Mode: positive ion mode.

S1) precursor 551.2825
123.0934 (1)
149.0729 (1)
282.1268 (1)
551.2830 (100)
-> Ion formula C24H48KO11+; adduct and structure open. This ion alone may not settle the call. Elutes at 3.5 min.

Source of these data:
Source: Homo sapiens
MS platform: Q Exactive
Study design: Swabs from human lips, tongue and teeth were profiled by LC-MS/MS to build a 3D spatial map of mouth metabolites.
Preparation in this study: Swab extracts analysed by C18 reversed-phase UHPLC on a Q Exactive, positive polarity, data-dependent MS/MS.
Material: mouth swab
Method: C18 RP-UHPLC, Q Exactive, positive mode
Data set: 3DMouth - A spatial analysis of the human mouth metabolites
Keywords: Human, Swab, Mouth, Teeth
Repository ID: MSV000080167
